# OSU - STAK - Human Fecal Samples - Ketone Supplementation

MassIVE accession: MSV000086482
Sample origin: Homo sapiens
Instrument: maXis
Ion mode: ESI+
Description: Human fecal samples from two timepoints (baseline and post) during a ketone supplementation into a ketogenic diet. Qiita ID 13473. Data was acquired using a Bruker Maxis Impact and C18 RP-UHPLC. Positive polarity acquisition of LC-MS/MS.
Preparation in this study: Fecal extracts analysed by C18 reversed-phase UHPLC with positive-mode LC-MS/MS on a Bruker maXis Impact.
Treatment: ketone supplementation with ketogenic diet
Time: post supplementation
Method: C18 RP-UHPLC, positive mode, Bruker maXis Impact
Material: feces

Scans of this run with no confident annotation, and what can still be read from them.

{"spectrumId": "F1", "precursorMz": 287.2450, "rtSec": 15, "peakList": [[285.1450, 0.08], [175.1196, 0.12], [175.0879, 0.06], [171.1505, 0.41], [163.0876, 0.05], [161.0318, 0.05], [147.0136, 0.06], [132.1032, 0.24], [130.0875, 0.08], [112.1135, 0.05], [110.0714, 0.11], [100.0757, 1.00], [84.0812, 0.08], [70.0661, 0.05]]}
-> Ion formula probably C14H31N4O2+. (p = 0.59).
Chance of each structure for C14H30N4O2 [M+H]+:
  N1,N12-Diacetylspermine, CC(=O)NCCCNCCCCNCCCNC(C)=O 0.40
  other 0.60
Assigned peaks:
  175.1196: C6H15N4O2+ (C8H16 lost)
  171.1505: C9H19N2O+ (C5H12N2O lost)
  132.1032: C6H14NO2+ (C8H17N3 lost)
  130.0875: C6H12NO2+ (C8H19N3 lost)
  112.1135: C7H14N+ (C7H17N3O2 lost)
  110.0714: C5H8N3+ (C9H23NO2 lost)
  100.0757: C5H10NO+ (C9H21N3O lost)
  84.0812: C5H10N+
  70.0661: C4H8N+

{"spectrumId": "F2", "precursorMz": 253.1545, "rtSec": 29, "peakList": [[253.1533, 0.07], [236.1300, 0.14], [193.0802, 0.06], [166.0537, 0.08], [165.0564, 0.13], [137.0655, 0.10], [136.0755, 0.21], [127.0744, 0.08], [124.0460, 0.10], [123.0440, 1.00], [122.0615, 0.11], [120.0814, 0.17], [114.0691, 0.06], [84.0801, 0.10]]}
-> Formula candidates: C13H21N2O3+ 0.82. Top candidate: [M+H]+ of C13H20N2O3. If C13H21N2O3+: main product ions: 236.1300 C13H18NO3+, 136.0755 C8H10NO+, 123.0440 C7H7O2+, 122.0615 C7H8NO+, 120.0814 C8H10N+, 84.0801 C5H10N+.

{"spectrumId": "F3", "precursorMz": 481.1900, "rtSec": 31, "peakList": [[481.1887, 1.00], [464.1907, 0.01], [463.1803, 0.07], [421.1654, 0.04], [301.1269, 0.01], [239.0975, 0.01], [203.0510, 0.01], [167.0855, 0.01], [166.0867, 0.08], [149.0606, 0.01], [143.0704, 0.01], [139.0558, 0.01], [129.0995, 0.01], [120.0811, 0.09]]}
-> Losses from the precursor: H2O to 463.1803, C2H4O2 to 421.1654, C6H12O6 to 301.1269. Low-mass fragments fit 120.0811 C8H10N+. Often a marker: 120.0811 (phenylalanine immonium); isomers are possible.

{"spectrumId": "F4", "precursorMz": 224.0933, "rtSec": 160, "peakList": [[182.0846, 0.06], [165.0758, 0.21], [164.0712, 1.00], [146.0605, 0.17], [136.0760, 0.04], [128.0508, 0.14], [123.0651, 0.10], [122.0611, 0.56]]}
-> Losses from the precursor: C2H4O2 to 164.0712. Formula candidates: C11H14NO4+ 0.80. Top candidate: [M+H]+ of C11H13NO4. If C11H14NO4+: fragments: 164.0712 C9H10NO2+, 146.0605 C9H8NO+, 128.0508 C9H6N+, 122.0611 C7H8NO+.

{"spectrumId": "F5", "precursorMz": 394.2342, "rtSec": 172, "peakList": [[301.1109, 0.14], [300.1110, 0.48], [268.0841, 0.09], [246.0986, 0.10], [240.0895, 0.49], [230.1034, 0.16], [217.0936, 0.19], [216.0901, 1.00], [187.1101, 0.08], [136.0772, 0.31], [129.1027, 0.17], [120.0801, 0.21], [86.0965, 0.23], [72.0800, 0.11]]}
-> Ion formula probably C20H32N3O5+. (p = 0.54).
Assigned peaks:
  230.1034: C10H16NO5+ (C10H16N2 lost)
  216.0901: C12H12N2O2+•
  136.0772: C8H10NO+
  129.1027: C6H13N2O+
  120.0801: C8H10N+
  86.0965: C5H12N+
  72.0800: C4H10N+

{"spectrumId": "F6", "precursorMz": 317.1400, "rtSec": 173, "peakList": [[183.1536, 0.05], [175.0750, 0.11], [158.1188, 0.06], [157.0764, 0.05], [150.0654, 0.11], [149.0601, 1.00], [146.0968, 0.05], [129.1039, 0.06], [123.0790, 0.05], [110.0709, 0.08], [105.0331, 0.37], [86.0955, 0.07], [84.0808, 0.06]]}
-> Ion formula probably C18H21O5+. The call may need more than this one scan. (p = 0.65).
Assigned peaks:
  175.0750: C11H11O2+ (C7H10O3 lost)
  149.0601: C9H9O2+ (C9H12O3 lost)
  105.0331: C7H5O+

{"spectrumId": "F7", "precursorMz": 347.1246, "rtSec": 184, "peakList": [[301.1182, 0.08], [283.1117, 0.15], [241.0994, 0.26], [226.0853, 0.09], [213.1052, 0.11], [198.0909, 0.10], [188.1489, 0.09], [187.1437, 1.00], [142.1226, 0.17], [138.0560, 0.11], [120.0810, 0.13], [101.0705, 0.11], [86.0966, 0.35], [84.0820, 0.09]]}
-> Ion formula probably C17H19N2O6+.

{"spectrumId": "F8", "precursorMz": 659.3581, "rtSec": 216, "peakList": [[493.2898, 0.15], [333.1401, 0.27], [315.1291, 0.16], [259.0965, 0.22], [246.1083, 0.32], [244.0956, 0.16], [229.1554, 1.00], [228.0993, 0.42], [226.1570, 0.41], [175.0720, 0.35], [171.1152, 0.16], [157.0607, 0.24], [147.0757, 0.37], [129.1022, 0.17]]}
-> Low-mass fragments fit 157.0607 C6H9N2O3+, 147.0757 C5H11N2O3+.

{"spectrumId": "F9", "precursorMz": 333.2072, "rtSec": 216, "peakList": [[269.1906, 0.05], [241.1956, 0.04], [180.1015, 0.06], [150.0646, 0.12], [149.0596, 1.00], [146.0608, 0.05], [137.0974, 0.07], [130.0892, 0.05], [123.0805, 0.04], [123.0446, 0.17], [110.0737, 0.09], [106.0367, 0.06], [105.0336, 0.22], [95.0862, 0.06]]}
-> Likely formula C20H28O4 ([M+H]+, ion C20H29O4+). A better scan would help confirm this. (p = 0.72).
Assigned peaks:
  269.1906: C19H25O+ (CH2O2 + H2O lost)
  149.0596: C9H9O2+ (C11H20O2 lost)
  137.0974: C9H13O+ (C11H16O3 lost)
  123.0805: C8H11O+
  123.0446: C7H7O2+
  105.0336: C7H5O+
  95.0862: C7H11+

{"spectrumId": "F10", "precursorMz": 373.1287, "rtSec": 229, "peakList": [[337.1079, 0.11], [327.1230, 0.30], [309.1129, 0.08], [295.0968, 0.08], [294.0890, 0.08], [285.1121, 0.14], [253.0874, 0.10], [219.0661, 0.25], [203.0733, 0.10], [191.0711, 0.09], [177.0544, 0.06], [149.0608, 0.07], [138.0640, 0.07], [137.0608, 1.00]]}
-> Likely formula C20H20O7 ([M+H]+, ion C20H21O7+). (p = 0.82).
Assigned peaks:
  337.1079: C20H17O5+ (2 H2O lost)
  327.1230: C19H19O5+ (CH2O2 lost)
  309.1129: C19H17O4+ (CH2O2 + H2O lost)
  295.0968: C18H15O4+ (C2H6O3 lost)
  285.1121: C17H17O4+ (C3H4O3 lost)
  253.0874: C16H13O3+ (C4H8O4 lost)
  219.0661: C12H11O4+ (C8H10O3 lost)
  191.0711: C11H11O3+ (C9H10O4 lost)
  177.0544: C10H9O3+ (C10H12O4 lost)
  149.0608: C9H9O2+
  137.0608: C8H9O2+

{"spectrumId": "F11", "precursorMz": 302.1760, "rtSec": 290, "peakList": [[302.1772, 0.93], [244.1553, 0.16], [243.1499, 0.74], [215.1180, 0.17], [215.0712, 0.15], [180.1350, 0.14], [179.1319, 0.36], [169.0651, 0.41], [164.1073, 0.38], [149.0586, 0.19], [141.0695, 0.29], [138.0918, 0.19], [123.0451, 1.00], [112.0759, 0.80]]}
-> Likely formula C18H23NO3 ([M+H]+, ion C18H24NO3+). (p = 0.88).
Chance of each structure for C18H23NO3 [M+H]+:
  O=C(C=CC=CCCc1ccc(O)c(O)c1)N1CCCCC1 (in silico) 0.17
  other 0.83
Assigned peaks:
  302.1772: C18H24NO3+ (precursor)
  215.0712: C13H11O3+ (C5H13N lost)
  179.1319: C11H17NO+•
  169.0651: C12H9O+ (C6H15NO2 lost)
  164.1073: C10H14NO+ (C8H10O2 lost)
  141.0695: C11H9+ (C7H15NO3 lost)
  138.0918: C8H12NO+ (C10H12O2 lost)
  123.0451: C7H7O2+ (C11H17NO lost)
  112.0759: C6H10NO+ (C12H14O2 lost)

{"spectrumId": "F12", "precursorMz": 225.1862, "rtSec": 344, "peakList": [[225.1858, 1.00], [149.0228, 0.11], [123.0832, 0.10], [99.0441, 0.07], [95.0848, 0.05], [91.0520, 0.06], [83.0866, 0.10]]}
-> Ion formula probably C14H25O2+.

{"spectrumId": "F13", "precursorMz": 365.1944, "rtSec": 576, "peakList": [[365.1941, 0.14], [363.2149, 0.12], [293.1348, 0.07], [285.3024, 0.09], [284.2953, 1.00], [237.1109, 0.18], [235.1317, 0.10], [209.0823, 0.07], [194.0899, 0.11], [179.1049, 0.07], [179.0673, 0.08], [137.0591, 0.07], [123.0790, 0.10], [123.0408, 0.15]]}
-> Ion formula probably C18H30NaO6+. The call may need more than this one scan. Some main peaks are unassigned, so the spectrum may be mixed.

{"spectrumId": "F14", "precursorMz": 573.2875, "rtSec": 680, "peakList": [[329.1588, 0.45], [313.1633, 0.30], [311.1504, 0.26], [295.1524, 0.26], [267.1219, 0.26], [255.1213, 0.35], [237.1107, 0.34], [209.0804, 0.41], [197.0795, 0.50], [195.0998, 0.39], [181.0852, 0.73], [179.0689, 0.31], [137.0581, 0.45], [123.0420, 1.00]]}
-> Formula candidates: C26H46NaO12+ 0.09.
